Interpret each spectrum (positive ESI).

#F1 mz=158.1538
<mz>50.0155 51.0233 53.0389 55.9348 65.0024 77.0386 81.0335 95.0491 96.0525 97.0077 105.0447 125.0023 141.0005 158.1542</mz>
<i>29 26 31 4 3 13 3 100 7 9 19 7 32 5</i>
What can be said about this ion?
Ion formula probably C9H20NO+. This spectrum alone may not be enough to confirm it. Much of the strong signal is not assigned to this ion. Observed at 578 s.

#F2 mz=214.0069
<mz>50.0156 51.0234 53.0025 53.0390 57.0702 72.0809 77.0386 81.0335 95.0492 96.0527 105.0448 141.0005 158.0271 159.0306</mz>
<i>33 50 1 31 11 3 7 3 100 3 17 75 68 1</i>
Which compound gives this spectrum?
Unknown. Observed at 578 s.

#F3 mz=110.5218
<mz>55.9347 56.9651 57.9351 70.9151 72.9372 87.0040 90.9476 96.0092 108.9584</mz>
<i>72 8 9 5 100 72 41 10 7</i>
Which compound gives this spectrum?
Reads as inorganic or metal-containing ion. Observed at 579 s.

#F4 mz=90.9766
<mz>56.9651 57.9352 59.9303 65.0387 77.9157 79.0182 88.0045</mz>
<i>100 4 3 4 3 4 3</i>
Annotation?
Reads as inorganic or metal-containing ion. Observed at 579 s.

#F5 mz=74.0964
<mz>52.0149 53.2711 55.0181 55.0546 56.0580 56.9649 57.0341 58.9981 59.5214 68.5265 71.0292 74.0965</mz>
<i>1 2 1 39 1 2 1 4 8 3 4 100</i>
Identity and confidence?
Ion formula probably C4H12N+. Observed at 580 s.

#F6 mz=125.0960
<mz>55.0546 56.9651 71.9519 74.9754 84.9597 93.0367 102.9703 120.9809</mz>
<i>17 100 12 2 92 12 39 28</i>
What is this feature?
Ion formula probably C8H13O+. This spectrum alone may not be enough to confirm it. Much of the strong signal is not assigned to this ion. Observed at 580 s.

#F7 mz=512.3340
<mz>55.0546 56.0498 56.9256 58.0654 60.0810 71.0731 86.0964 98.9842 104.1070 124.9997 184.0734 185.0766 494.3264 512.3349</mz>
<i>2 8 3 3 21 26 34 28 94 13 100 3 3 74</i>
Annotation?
Tentatively the lipid LPC 16:0;O (C24H50NO8P, [M+H]+). Observed at 580 s.
Peak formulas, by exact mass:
- 512.3349 C24H51NO8P+ precursor
- 184.0734 C5H15NO4P+
- 124.9997 C2H6O4P+
- 104.1070 C5H14NO+
- 98.9842 H4O4P+
- 86.0964 C5H12N+
- 60.0810 C3H10N+
- 56.0498 C3H6N+

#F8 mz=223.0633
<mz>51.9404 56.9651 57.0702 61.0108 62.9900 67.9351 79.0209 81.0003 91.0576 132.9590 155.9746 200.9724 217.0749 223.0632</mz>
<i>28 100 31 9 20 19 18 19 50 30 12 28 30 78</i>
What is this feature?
By mass alone: 57.0702 C4H9+. Observed at 581 s.

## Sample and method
Sample origin: Homo sapiens
Instrument: Q Exactive
Study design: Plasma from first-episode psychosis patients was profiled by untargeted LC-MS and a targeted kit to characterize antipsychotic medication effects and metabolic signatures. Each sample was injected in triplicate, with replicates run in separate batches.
Material: plasma
Clinical group: first episode psychosis
Title: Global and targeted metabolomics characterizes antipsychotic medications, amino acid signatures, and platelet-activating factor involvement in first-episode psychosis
